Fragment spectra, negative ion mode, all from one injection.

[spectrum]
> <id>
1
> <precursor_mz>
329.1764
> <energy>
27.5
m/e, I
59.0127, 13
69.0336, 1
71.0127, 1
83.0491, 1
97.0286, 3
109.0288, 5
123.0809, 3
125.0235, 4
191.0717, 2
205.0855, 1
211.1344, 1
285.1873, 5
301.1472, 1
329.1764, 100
Tentative composition C20H25O4-.

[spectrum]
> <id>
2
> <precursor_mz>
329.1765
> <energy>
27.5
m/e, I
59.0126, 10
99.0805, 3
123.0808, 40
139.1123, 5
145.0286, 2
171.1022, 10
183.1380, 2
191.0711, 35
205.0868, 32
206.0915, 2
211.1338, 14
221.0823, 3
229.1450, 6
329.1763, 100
Likely formula C20H26O4 ([M-H]-, ion C20H25O4-).
Peaks:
- 139.1123: C9H15O-
- 171.1022: C9H15O3-
- 191.0711: C11H11O3-
- 205.0868: C12H13O3-
- 211.1338: C12H19O3-
- 221.0823: C12H13O4-
- 229.1450: C12H21O4-
- 329.1763: C20H25O4- precursor

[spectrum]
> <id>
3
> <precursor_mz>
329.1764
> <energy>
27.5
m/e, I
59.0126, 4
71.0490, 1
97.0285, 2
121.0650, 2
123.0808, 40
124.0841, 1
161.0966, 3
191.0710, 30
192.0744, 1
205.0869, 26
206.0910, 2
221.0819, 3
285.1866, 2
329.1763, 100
The ion is C20H25O4-.
Peaks:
- 161.0966: C11H13O-
- 191.0710: C11H11O3-
- 205.0869: C12H13O3-
- 221.0819: C12H13O4-
- 285.1866: C19H25O2-
- 329.1763: C20H25O4- precursor

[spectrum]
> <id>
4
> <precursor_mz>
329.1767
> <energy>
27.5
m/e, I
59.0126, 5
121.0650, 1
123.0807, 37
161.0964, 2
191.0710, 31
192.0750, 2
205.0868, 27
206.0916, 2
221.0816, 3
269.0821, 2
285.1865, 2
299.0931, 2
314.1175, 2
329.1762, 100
The ion is C20H25O4-.
Peaks:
- 191.0710: C11H11O3-
- 205.0868: C12H13O3-
- 221.0816: C12H13O4-
- 285.1865: C19H25O2-
- 329.1762: C20H25O4- precursor

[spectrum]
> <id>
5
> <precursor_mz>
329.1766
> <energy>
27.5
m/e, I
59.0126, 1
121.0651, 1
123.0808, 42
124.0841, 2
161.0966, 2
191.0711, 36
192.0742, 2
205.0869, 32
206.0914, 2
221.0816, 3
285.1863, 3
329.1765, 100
The ion is C20H25O4-.
Peaks:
- 161.0966: C11H13O-
- 191.0711: C11H11O3-
- 205.0869: C12H13O3-
- 221.0816: C12H13O4-
- 285.1863: C19H25O2-
- 329.1765: C20H25O4- precursor

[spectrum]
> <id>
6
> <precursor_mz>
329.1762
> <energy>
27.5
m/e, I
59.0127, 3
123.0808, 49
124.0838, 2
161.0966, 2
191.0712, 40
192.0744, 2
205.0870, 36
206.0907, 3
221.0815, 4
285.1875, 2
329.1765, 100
The ion is C20H25O4-.
Peaks:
- 191.0712: C11H11O3-
- 205.0870: C12H13O3-
- 221.0815: C12H13O4-
- 285.1875: C19H25O2-
- 329.1765: C20H25O4- precursor

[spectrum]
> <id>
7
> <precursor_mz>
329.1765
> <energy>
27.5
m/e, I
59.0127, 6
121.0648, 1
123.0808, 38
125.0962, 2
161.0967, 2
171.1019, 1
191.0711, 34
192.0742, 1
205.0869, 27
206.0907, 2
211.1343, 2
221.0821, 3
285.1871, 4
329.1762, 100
The ion is C20H25O4-.
Peaks:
- 161.0967: C11H13O-
- 191.0711: C11H11O3-
- 205.0869: C12H13O3-
- 211.1343: C12H19O3-
- 221.0821: C12H13O4-
- 285.1871: C19H25O2-
- 329.1762: C20H25O4- precursor

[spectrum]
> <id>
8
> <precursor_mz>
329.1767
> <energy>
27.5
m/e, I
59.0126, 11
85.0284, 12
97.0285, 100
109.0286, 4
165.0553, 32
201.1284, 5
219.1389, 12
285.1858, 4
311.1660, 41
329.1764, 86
Tentative composition C20H25O4-.

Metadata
Organism listed for the study: Solidago canadensis
MS platform: Q Exactive
Data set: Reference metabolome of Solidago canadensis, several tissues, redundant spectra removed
